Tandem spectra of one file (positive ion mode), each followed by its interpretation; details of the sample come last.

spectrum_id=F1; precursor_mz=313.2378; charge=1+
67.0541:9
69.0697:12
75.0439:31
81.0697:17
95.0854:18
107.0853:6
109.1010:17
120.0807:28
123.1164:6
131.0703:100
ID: Formula candidates: C18H33O4+, score 0.80. Top candidate: [M+H]+ of C18H32O4. Assuming C18H33O4+: peaks explained: 131.0703 C6H11O3+, 123.1164 C9H15+, 109.1010 C8H13+, 107.0853 C8H11+, 95.0854 C7H11+, 81.0697 C6H9+, 75.0439 C3H7O2+, 69.0697 C5H9+, 67.0541 C5H7+. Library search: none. Retention 6.0 min.

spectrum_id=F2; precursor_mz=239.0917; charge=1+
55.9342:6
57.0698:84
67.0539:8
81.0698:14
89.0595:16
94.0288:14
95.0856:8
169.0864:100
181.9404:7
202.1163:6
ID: Best ion formula, uncertain: C12H15O5+. Confidence 0.79. Retention 6.2 min.
Peaks: 169.0864 C9H13O3+ | 95.0856 C7H11+ | 89.0595 C4H9O2+ | 81.0698 C6H9+ | 67.0539 C5H7+ | 57.0698 C4H9+

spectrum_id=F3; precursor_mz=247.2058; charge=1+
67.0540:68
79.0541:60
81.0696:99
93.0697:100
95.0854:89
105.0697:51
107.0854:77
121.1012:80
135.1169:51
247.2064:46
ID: A weak lead: FA 17:3, C17H28O2, [M+H-H2O]+. Confidence 0.51. Retention 6.3 min.
Peaks: 247.2064 precursor | 135.1169 C10H15+ | 121.1012 C9H13+ | 107.0854 C8H11+ | 105.0697 C8H9+ | 95.0854 C7H11+ | 93.0697 C7H9+ | 81.0696 C6H9+ | 79.0541 C6H7+ | 67.0540 C5H7+

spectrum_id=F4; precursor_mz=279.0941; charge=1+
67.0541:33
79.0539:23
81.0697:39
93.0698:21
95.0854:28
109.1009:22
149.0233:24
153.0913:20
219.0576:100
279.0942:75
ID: By mass alone: 153.0913 C9H13O2+, 95.0854 C7H11+, 93.0698 C7H9+, 81.0697 C6H9+, 79.0539 C6H7+, 67.0541 C5H7+. No confident formula. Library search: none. Retention 6.2 min.

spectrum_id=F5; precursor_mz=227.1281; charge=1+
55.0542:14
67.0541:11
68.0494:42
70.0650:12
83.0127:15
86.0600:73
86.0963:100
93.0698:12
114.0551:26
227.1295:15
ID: By mass alone: 93.0698 C7H9+, 86.0963 C5H12N+, 83.0127 C4H3O2+, 70.0650 C4H8N+, 68.0494 C4H6N+, 67.0541 C5H7+, 55.0542 C4H7+. No confident formula. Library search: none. Retention 5.9 min.

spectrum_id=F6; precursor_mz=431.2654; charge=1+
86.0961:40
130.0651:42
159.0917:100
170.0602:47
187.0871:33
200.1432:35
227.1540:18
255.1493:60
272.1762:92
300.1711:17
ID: [M+H]+ of C23H34N4O4; a weak lead is CCC(C)C(NC(=O)C(N)Cc1c[nH]c2ccccc12)C(=O)NC(CC(C)C)C(=O)O or something close to it. Confidence 0.53. Retention 5.6 min.
Ranked candidates for C23H34N4O4 [M+H]+: 0.13 CCC(C)C(NC(=O)C(N)Cc1c[nH]c2ccccc12)C(=O)NC(CC(C)C)C(=O)O | 0.11 CCC(C)C(NC(=O)C(CC(C)C)NC(=O)C(N)Cc1c[nH]c2ccccc12)C(=O)O | 0.09 CCC(C)C(NC(=O)C(NC(=O)C(N)Cc1c[nH]c2ccccc12)C(C)CC)C(=O)O | 0.09 CC(C)CC(NC(=O)C(CC(C)C)NC(=O)C(N)Cc1c[nH]c2ccccc12)C(=O)O | 0.58 other
Peaks: 300.1711 C17H22N3O2+ | 272.1762 C16H22N3O+ | 255.1493 C16H19N2O+ | 227.1540 C15H19N2+ | 200.1432 C14H18N+ | 187.0871 C11H11N2O+ | 170.0602 C11H8NO+ | 159.0917 C10H11N2+ | 130.0651 C9H8N+ | 86.0961 C5H12N+

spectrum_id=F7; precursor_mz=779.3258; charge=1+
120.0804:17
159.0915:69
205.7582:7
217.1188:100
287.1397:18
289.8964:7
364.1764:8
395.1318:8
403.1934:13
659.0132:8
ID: By mass alone: 159.0915 C10H11N2+, 120.0804 C8H10N+. No confident formula. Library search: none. Retention 5.6 min.

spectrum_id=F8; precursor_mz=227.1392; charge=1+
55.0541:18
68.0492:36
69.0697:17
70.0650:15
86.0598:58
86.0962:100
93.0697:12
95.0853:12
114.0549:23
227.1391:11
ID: [M+H]+ of C11H18N2O3; a weak lead is cyclo(L-Leu-L-4-Hyp), CC(C)CC1NC(=O)C2CC(O)CN2C1=O or something close to it. Likely class: Carboxylic acids and derivatives. Confidence 0.68. Retention 5.6 min.
Ranked candidates for C11H18N2O3 [M+H]+: 0.41 cyclo(L-Leu-L-4-Hyp), CC(C)CC1NC(=O)C2CC(O)CN2C1=O | 0.26 CC(C)CC1NC(=O)C2C(O)CCN2C1=O | 0.05 CCC(C)C1NC(=O)C2C(O)CCN2C1=O | 0.04 CCC(C)C1NC(=O)C2CCC(O)N2C1=O | 0.03 CC(C)CC1N=C(O)C2CCC(O)N2C1=O | 0.21 other
Peaks: 227.1391 precursor | 114.0549 C5H8NO2+ | 95.0853 C7H11+ | 93.0697 C7H9+ | 86.0962 C5H12N+ | 86.0598 C4H8NO+ | 70.0650 C4H8N+ | 69.0697 C5H9+ | 68.0492 C4H6N+ | 55.0541 C4H7+

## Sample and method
Sample origin: Amycolatopsis japonicum
Instrument: Orbitrap ID-X
Preparation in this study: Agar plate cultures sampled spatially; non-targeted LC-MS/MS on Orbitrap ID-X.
Sample: setting: agar plate
Data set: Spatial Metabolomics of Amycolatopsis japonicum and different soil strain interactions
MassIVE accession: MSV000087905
